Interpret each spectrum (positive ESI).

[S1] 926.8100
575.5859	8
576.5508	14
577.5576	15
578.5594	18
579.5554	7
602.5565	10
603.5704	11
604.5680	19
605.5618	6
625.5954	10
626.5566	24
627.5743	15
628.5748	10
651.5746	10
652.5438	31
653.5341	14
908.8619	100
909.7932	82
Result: Tentative composition C59H106NO6+. What was isolated is the M+2 isotope of that ion. RT = 1647 s

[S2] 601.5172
93.0696	13	C7H9+
95.0852	57	C7H11+
97.1009	18	C7H13+
107.0854	15	C8H11+
109.1010	39	C8H13+
121.1011	31	C9H13+
123.1168	22	C9H15+
133.1012	8	C10H13+
135.1169	28	C10H15+
137.1325	12	C10H17+
149.1324	17	C11H17+
161.1323	8	C12H17+
163.1481	10	C12H19+
247.2421	9	C18H31+
263.2370	22	C18H31O+
265.2524	15	C18H33O+
545.4940	8	C36H65O3+ loss of C3H4O
601.5191	100	C39H69O4+ precursor
Result: C39H69O4+; most likely C39H70O5 as [M+H-H2O]+. No structure assigned. Confidence 0.85. RT = 1667 s

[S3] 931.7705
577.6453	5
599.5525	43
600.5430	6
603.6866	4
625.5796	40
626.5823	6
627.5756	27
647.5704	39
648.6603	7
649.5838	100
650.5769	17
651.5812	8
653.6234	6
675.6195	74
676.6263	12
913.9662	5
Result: Ion formula C59H104NaO6+; adduct and structure open. A better scan would help confirm this. RT = 1676 s

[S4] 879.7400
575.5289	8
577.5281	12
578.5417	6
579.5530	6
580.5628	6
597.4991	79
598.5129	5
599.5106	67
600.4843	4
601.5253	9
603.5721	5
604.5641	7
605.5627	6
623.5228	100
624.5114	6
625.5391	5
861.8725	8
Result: Tentative composition C55H100NaO6+. A better scan would help confirm this. RT = 1660 s

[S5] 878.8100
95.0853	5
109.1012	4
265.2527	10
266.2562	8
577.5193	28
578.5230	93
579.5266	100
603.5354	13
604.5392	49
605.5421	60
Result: Tentative composition C55H106NO6+. What was isolated is the M+2 isotope of that ion. RT = 1680 s

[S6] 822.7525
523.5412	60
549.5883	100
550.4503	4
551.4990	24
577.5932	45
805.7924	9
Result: Ion formula C51H100NO6+; adduct and structure open. A better scan would help confirm this. RT = 1654 s

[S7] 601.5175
93.0696	16	C7H9+
95.0853	69	C7H11+
97.1009	22	C7H13+
107.0854	17	C8H11+
109.1011	47	C8H13+
111.1167	10	C8H15+
121.1011	36	C9H13+
123.1168	27	C9H15+
133.1012	10	C10H13+
135.1169	36	C10H15+
137.1325	15	C10H17+
149.1325	19	C11H17+
161.1324	10	C12H17+
163.1481	13	C12H19+
247.2422	10	C18H31+
263.2371	26	C18H31O+
265.2526	20	C18H33O+
601.5195	100	C39H69O4+ precursor
Result: Tentative composition C39H69O4+. Confidence 0.85. RT = 1657 s

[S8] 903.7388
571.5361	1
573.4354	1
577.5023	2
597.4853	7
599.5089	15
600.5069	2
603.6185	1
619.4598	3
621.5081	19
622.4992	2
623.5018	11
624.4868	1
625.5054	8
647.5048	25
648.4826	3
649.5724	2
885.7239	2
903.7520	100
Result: Ion formula C57H100NaO6+; adduct and structure open. A better scan would help confirm this. RT = 1648 s

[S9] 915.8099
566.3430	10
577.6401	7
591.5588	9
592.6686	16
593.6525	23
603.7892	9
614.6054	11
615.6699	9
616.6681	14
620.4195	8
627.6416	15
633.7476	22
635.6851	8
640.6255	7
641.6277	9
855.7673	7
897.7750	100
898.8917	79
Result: Tentative composition C57H107N2O6+. Another ion of the same compound would help confirm this. RT = 1658 s

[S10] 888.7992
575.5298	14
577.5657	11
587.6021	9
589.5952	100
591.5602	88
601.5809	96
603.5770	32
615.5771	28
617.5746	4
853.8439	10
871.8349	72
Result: Tentative composition C56H106NO6+. RT = 1679 s

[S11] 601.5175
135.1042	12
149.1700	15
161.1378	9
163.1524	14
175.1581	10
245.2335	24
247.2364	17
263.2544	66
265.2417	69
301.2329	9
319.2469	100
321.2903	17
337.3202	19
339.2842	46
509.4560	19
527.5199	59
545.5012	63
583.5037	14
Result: Tentative composition C39H69O4+. Much of the strong signal is not assigned to this ion. RT = 1657 s

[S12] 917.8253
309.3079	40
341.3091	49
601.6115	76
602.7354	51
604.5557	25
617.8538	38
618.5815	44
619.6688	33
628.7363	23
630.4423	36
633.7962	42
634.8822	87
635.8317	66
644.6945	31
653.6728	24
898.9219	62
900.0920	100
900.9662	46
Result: Tentative composition C57H109N2O6+. A better scan would help confirm this. RT = 1683 s

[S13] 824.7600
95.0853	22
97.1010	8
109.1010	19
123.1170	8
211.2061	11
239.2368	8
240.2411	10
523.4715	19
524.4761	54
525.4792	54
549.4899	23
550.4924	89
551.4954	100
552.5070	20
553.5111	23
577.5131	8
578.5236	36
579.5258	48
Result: Ion formula C51H100NO6+; adduct and structure open. What was isolated is the M+2 isotope of that ion. RT = 1656 s

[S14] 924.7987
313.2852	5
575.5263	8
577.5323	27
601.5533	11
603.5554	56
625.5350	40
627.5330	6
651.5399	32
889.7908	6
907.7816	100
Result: Tentative composition C59H106NO6+. RT = 1649 s

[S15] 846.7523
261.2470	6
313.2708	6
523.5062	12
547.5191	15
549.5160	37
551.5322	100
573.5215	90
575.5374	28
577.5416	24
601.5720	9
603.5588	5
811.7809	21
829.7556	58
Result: Ion formula C53H100NO6+; adduct and structure open. A better scan would help confirm this. RT = 1645 s

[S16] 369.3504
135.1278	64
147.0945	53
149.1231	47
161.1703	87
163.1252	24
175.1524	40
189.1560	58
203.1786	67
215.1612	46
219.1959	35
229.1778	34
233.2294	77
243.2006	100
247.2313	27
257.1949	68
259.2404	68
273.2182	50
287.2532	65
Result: Tentative composition C27H45+. A better scan would help confirm this. Much of the strong signal is not assigned to this ion. RT = 1679 s

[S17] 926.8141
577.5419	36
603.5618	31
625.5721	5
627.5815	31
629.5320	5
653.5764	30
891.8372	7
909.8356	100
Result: Ion formula C59H108NO6+; adduct and structure open. A better scan would help confirm this. RT = 1673 s

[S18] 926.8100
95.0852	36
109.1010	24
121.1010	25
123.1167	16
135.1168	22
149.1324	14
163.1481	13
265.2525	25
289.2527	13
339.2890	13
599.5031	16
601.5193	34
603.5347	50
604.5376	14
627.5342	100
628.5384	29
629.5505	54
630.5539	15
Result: Tentative composition C59H106NO6+. RT = 1663 s

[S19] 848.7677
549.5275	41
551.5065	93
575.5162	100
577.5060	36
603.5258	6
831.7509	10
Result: Ion formula C53H102NO6+; adduct and structure open. RT = 1671 s

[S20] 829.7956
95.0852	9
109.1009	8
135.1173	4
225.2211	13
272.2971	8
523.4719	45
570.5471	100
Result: Low-mass fragments fit 109.1009 C8H13+, 95.0852 C7H11+. RT = 1661 s

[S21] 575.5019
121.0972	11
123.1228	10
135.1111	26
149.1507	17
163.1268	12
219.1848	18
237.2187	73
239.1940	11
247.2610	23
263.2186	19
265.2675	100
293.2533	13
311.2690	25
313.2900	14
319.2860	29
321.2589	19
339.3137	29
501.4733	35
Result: Tentative composition C37H67O4+. Much of the strong signal is not assigned to this ion. RT = 1655 s

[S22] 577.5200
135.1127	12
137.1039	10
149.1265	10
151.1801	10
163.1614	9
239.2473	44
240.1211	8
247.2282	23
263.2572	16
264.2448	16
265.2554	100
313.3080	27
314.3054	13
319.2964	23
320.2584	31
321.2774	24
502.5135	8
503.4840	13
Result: Ion formula C37H69O4+; adduct and structure open. A better scan would help confirm this. RT = 1661 s

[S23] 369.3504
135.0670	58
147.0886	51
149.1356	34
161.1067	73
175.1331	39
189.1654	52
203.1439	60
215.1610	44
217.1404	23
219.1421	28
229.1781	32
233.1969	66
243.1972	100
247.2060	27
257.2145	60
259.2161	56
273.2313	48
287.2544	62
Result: Ion formula C27H45+; adduct and structure open. A better scan would help confirm this. Much of the strong signal is not assigned to this ion. RT = 1669 s

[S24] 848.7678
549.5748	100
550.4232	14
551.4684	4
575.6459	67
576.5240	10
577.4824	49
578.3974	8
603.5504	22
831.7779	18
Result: Tentative composition C53H102NO6+. RT = 1652 s

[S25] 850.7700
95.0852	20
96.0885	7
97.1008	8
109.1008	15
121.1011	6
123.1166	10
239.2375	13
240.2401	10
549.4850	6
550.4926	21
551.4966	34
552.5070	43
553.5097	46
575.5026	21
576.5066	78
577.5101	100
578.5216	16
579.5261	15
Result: Low-mass fragments fit 123.1166 C9H15+, 121.1011 C9H13+, 109.1008 C8H13+, 97.1008 C7H13+, 95.0852 C7H11+. RT = 1663 s

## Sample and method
Instrument: LTQ Velos ETD
Study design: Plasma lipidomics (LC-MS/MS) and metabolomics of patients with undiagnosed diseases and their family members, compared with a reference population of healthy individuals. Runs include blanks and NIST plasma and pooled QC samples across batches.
Run type: pooled QC
Method: LC-MS/MS lipidomics, positive mode
Study: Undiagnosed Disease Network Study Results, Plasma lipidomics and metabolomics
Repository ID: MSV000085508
